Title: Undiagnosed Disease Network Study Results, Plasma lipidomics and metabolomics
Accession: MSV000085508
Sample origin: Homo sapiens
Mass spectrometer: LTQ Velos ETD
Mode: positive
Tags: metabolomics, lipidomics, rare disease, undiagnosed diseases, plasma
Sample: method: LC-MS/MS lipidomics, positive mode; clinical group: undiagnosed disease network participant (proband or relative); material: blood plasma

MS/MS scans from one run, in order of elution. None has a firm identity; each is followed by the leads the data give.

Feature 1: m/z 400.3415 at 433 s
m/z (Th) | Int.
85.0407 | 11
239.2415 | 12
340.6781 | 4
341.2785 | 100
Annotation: Ion formula C23H46NO4+; adduct and structure open. A better scan would help confirm this. Some main peaks are unassigned, so the spectrum may be mixed.

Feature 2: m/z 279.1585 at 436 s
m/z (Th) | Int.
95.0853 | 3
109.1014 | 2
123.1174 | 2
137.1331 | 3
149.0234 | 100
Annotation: [M+H]+ of C16H22O4; a weak lead is Dibutyl phthalate, CCCCOC(=O)c1ccccc1C(=O)OCCCC or something close to it. Class: Benzene and substituted derivatives.
Peak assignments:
  m/z 149.0234 C8H5O3+ (C8H18O lost)
Structure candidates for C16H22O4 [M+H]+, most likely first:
  Dibutyl phthalate, CCCCOC(=O)c1ccccc1C(=O)OCCCC, p=52%
  Diisobutyl phthalate, CC(C)COC(=O)c1ccccc1C(=O)OCC(C)C, p=7%
  MEHP, CCCCC(CC)COC(=O)c1ccccc1C(=O)O, p=5%
  not listed, p=36%

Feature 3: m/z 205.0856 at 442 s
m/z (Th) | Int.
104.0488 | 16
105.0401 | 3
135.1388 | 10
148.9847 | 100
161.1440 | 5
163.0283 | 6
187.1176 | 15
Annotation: Best ion formula, uncertain: C12H13O3+. A better scan would help confirm this. Some main peaks are unassigned, so the spectrum may be mixed.

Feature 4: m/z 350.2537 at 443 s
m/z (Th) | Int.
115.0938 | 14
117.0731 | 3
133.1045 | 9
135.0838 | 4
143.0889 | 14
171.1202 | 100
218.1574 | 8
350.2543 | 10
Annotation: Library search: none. Formula candidates: C18H40NOS2+ (82% of fragment height).

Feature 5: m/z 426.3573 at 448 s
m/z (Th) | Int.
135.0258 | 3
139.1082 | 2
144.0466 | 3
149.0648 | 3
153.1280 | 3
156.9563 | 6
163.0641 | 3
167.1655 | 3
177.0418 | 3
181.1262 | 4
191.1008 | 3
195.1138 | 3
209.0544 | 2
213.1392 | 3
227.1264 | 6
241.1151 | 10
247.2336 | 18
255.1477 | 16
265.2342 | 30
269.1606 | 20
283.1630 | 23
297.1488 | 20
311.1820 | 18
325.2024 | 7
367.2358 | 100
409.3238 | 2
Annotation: Best ion formula, uncertain: C25H48NO4+. A better scan would help confirm this. Some main peaks are unassigned, so the spectrum may be mixed.

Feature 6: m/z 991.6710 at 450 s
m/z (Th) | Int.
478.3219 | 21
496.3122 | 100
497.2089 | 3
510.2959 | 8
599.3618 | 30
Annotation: Ion formula C48H101N2O14P2+; adduct and structure open. A better scan would help confirm this.

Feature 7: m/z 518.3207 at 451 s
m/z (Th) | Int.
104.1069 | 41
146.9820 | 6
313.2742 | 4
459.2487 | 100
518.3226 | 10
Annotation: Probably LPC 16:0, C24H50NO7P, as [M+Na]+.
Peak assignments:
  m/z 104.1069 C5H14NO+
  m/z 146.9820 C2H5NaO4P+
  m/z 313.2742 C19H37O3+
  m/z 459.2487 C21H41NaO7P+ (C3H9N lost)
  m/z 518.3226 C24H50NNaO7P+ (precursor)

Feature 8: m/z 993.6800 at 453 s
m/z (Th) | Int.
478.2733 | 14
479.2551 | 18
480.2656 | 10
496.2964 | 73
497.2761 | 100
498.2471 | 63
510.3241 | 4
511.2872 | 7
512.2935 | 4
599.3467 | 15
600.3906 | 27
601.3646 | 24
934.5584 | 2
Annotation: Best ion formula, uncertain: C48H101N2O14P2+. What was isolated is the M+2 isotope of that ion.

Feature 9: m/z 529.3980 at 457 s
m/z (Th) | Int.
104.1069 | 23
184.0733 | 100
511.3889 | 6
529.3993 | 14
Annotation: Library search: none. Formula candidates: C32H53N2O4+ (89% of fragment height); C25H58N2O7P+ (100% of fragment height). Assuming C32H53N2O4+: main product ions: 511.3889 C32H51N2O3+, 104.1069 C5H14NO+.

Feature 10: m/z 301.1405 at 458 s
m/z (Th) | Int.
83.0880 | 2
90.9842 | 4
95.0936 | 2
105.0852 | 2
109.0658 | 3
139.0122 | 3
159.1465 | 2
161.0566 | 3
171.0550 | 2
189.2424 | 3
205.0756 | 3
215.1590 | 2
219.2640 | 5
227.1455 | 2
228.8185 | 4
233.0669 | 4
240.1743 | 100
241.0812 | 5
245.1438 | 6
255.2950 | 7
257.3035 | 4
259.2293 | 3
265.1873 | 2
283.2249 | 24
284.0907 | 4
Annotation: Ion formula C16H22NaO4+; adduct and structure open. This ion alone may not settle the call. Some main peaks are unassigned, so the spectrum may be mixed.

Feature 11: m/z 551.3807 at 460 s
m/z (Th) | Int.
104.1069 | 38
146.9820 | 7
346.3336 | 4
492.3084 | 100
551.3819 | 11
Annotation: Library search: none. No confident formula. Mass differences fit C3H9N to 492.3084. Fragments with one fitting formula: 104.1069 C5H14NO+. Commonly read as 104.1069 (choline), though other structures fit.

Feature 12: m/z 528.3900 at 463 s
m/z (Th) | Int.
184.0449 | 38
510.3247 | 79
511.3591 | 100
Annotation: Best ion formula, uncertain: C29H54NO7+. A better scan would help confirm this.

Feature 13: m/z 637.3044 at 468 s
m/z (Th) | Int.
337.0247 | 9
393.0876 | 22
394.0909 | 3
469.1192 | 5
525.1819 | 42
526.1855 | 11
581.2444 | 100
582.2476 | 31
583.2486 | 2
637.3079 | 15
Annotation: Best ion formula, uncertain: C33H51O8P2+.
Peak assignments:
  m/z 393.0876 C15H23O8P2+
  m/z 469.1192 C21H27O8P2+ (C12H24 lost)
  m/z 525.1819 C25H35O8P2+ (C8H16 lost)
  m/z 581.2444 C29H43O8P2+ (C4H8 lost)
  m/z 637.3079 C33H51O8P2+ (precursor)
Structure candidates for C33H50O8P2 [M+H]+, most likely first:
  CC(C)(C)c1ccc(OP2(=O)OCC3(CO2)COP(=O)(Oc2ccc(C(C)(C)C)cc2C(C)(C)C)OC3)c(C(C)(C)C)c1, p=47%
  not listed, p=53%

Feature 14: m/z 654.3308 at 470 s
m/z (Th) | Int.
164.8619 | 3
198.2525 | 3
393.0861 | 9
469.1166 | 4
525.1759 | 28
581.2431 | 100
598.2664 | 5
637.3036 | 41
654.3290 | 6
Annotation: Best ion formula, uncertain: C33H54NO8P2+.
Peak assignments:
  m/z 393.0861 C15H23O8P2+
  m/z 581.2431 C29H43O8P2+ (C4H11N lost)
  m/z 637.3036 C33H51O8P2+ (NH3 lost)
  m/z 654.3290 C33H54NO8P2+ (precursor)
Structure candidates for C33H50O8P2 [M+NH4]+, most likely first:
  CC(C)(C)c1ccc(OP2(=O)OCC3(CO2)COP(=O)(Oc2ccc(C(C)(C)C)cc2C(C)(C)C)OC3)c(C(C)(C)C)c1, p=33%
  not listed, p=67%

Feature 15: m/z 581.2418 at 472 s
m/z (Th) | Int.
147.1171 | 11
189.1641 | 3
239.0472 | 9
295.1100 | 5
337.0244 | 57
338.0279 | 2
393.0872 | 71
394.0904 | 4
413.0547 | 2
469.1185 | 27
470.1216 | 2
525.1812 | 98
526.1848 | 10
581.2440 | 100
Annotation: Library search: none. No confident formula. Mass differences fit C4H8 to 525.1812. Fragments with one fitting formula: 147.1171 C11H15+.
